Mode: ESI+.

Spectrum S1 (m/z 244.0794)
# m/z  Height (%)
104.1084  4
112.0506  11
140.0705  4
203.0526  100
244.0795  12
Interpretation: Candidate ion formulas, none certain: C8H15NNaO6+, score 0.12; C14H14NOS+, score 0.10. By mass alone: 112.0506 C4H6N3O+. Observed at 20 s.

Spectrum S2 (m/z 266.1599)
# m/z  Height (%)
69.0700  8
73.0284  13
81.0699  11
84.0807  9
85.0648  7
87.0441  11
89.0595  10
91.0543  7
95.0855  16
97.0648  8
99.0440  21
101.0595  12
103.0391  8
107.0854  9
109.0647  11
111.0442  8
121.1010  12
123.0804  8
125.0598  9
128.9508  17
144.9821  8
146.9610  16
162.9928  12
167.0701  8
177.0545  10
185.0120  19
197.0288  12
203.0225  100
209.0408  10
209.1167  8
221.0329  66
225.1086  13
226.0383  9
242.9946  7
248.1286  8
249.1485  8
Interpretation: By mass alone: 103.0391 C4H7O3+, 101.0595 C5H9O2+, 89.0595 C4H9O2+, 87.0441 C4H7O2+, 85.0648 C5H9O+, 84.0807 C5H10N+, 73.0284 C3H5O2+, 69.0700 C5H9+. Observed at 31 s.

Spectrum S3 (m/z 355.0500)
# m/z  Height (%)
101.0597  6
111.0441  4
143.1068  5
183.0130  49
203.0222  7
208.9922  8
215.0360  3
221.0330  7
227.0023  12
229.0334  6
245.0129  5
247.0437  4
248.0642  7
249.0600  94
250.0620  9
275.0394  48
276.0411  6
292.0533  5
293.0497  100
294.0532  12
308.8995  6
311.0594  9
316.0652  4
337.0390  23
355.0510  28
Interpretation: Precursor loses H2O to 337.0390. By mass alone: 101.0597 C5H9O2+. Observed at 44 s.

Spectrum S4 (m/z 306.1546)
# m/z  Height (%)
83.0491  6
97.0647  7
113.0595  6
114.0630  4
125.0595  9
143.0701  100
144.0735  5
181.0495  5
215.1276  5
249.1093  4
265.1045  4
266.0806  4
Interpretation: C13H24NO7+; most likely C13H20O7 as [M+NH4]+. No structure assigned. (p = 0.86). Observed at 185 s.
Annotated peaks: 83.0491: C5H7O+; 97.0647: C6H9O+; 113.0595: C6H9O2+; 125.0595: C7H9O2+; 143.0701: C7H11O3+; 215.1276: C11H19O4+ loss of C2H5NO3

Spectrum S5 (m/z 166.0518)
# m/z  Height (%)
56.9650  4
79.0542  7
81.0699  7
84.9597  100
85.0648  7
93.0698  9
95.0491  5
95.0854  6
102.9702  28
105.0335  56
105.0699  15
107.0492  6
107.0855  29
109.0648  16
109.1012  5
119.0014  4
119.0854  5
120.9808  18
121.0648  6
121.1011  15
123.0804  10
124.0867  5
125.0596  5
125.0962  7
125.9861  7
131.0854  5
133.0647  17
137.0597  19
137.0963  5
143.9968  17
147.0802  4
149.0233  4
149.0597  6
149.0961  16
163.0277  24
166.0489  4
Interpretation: Probably not a sample metabolite as such: calcium adduct ion, CaC5H13NONa+. (p = 0.63). Observed at 219 s.

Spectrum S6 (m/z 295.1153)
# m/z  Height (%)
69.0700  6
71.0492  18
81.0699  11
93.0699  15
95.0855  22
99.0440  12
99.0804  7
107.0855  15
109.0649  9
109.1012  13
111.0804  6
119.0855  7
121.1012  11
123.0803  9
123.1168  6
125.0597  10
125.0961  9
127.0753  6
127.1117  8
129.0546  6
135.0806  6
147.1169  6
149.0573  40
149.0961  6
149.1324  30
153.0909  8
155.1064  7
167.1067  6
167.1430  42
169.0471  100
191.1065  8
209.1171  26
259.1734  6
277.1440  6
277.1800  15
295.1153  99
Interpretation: Best ion formula, uncertain: C13H20NaO6+. (p = 0.61). Observed at 229 s.
Annotated peaks: 69.0700: C5H9+; 71.0492: C4H7O+; 81.0699: C6H9+; 93.0699: C7H9+; 95.0855: C7H11+; 99.0440: C5H7O2+; 99.0804: C6H11O+; 107.0855: C8H11+; 109.0649: C7H9O+; 109.1012: C8H13+; 111.0804: C7H11O+; 119.0855: C9H11+; 121.1012: C9H13+; 123.0803: C8H11O+; 123.1168: C9H15+; 125.0597: C7H9O2+; 125.0961: C8H13O+; 127.0753: C7H11O2+; 127.1117: C8H15O+; 129.0546: C6H9O3+; 135.0806: C9H11O+; 147.1169: C11H15+; 149.0573: C7H10NaO2+; 149.0961: C10H13O+; 149.1324: C11H17+; 153.0909: C9H13O2+; 155.1064: C9H15O2+; 167.1067: C10H15O2+; 167.1430: C11H19O+; 169.0471: C6H10NaO4+; 191.1065: C12H15O2+; 209.1171: C12H17O3+ loss of CH3NaO3; 295.1153: C13H20NaO6+ precursor

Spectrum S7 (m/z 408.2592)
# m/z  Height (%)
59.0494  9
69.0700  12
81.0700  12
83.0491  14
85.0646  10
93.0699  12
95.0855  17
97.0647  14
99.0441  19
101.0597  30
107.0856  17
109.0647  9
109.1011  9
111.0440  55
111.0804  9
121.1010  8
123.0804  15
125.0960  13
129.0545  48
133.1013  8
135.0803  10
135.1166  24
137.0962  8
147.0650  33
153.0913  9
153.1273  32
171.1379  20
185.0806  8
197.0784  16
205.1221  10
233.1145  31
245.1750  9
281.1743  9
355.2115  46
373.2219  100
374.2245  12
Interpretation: Best ion formula, uncertain: C19H38NO8+. Observed at 288 s.
Annotated peaks: 59.0494: C3H7O+; 69.0700: C5H9+; 81.0700: C6H9+; 83.0491: C5H7O+; 85.0646: C5H9O+; 93.0699: C7H9+; 95.0855: C7H11+; 97.0647: C6H9O+; 99.0441: C5H7O2+; 101.0597: C5H9O2+; 107.0856: C8H11+; 109.0647: C7H9O+; 109.1011: C8H13+; 111.0440: C6H7O2+; 111.0804: C7H11O+; 121.1010: C9H13+; 123.0804: C8H11O+; 125.0960: C8H13O+; 129.0545: C6H9O3+; 133.1013: C10H13+; 135.0803: C9H11O+; 135.1166: C10H15+; 137.0962: C9H13O+; 147.0650: C6H11O4+; 153.0913: C9H13O2+; 153.1273: C10H17O+; 171.1379: C10H19O2+; 185.0806: C9H13O4+; 205.1221: C13H17O2+; 245.1750: C13H25O4+; 281.1743: C16H25O4+; 355.2115: C19H31O6+ loss of 2 H2O + NH3; 373.2219: C19H33O7+ loss of H2O + NH3

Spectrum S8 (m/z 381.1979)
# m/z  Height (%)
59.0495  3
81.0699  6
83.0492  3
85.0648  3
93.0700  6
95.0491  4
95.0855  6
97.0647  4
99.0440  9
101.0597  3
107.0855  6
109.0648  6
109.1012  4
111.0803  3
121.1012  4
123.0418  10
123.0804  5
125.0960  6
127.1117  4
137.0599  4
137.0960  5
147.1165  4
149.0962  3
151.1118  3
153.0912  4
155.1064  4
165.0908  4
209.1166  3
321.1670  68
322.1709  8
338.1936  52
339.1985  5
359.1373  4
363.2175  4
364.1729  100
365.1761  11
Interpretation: Candidate ion formulas, none certain: C17H30N2NaO6+, score 0.35. By mass alone: 137.0960 C9H13O+, 125.0960 C8H13O+, 123.0804 C8H11O+, 109.0648 C7H9O+, 107.0855 C8H11+, 99.0440 C5H7O2+, 95.0855 C7H11+, 93.0700 C7H9+, 81.0699 C6H9+. Observed at 290 s.

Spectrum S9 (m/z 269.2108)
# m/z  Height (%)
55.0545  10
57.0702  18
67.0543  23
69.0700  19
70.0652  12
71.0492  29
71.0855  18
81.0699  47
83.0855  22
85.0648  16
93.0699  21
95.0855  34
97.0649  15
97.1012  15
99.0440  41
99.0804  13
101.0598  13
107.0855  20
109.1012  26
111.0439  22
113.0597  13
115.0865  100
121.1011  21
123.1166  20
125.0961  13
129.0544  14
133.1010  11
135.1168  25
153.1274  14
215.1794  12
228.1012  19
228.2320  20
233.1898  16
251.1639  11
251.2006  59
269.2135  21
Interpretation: Precursor loses H2O to 251.2006, 2 H2O to 233.1898, 3 H2O to 215.1794. By mass alone: 153.1274 C10H17O+, 135.1168 C10H15+, 129.0544 C6H9O3+, 125.0961 C8H13O+, 123.1166 C9H15+, 121.1011 C9H13+, 113.0597 C6H9O2+, 111.0439 C6H7O2+, 109.1012 C8H13+, 107.0855 C8H11+, 101.0598 C5H9O2+, 99.0804 C6H11O+, 99.0440 C5H7O2+, 97.1012 C7H13+, 97.0649 C6H9O+, 95.0855 C7H11+, 93.0699 C7H9+, 85.0648 C5H9O+, 83.0855 C6H11+, 81.0699 C6H9+, 71.0855 C5H11+, 71.0492 C4H7O+, 69.0700 C5H9+, 67.0543 C5H7+, 57.0702 C4H9+, 55.0545 C4H7+. Observed at 311 s.

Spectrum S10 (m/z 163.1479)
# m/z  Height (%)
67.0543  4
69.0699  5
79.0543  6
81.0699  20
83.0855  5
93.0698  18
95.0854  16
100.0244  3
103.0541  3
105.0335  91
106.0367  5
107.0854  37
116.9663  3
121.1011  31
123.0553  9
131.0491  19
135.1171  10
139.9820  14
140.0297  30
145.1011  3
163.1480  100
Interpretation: The ion is C12H19+. Possibly formed in the source. Observed at 342 s.

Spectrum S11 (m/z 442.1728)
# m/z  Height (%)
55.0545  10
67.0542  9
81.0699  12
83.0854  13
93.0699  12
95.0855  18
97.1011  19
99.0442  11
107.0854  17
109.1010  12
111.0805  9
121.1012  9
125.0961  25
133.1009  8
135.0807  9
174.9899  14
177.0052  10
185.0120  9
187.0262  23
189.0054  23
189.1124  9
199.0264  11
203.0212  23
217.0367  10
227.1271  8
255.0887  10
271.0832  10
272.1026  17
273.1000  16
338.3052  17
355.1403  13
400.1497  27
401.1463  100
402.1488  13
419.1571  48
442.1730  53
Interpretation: By mass alone: 135.0807 C9H11O+, 133.1009 C10H13+, 125.0961 C8H13O+, 121.1012 C9H13+, 111.0805 C7H11O+, 109.1010 C8H13+, 107.0854 C8H11+, 99.0442 C5H7O2+, 97.1011 C7H13+, 95.0855 C7H11+, 93.0699 C7H9+, 83.0854 C6H11+, 81.0699 C6H9+, 67.0542 C5H7+, 55.0545 C4H7+. Observed at 343 s.

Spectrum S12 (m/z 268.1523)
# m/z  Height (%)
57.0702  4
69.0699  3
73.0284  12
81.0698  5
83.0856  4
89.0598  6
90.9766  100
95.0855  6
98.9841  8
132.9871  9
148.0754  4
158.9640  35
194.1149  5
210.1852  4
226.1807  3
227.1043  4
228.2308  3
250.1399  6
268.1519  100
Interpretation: By mass alone: 95.0855 C7H11+, 89.0598 C4H9O2+, 81.0698 C6H9+, 73.0284 C3H5O2+. Observed at 720 s.

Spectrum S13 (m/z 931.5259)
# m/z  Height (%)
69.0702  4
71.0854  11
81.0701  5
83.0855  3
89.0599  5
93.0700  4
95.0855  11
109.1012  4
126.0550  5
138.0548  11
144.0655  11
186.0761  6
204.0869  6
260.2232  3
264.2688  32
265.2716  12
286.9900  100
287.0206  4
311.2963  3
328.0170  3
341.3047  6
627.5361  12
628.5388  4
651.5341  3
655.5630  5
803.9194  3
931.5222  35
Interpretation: By mass alone: 144.0655 C6H10NO3+, 138.0548 C7H8NO2+, 95.0855 C7H11+, 71.0854 C5H11+. Observed at 726 s.

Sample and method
Source given for the study: built environment
Instrument: Q Exactive
Method: C18 positive ESI Q Exactive Plus
Setting: research building
Surface location: elevator_DoorClose
Extract: 50% ethanol
Material: plastic surface swab
Project: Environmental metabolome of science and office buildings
Tags: built environment
MassIVE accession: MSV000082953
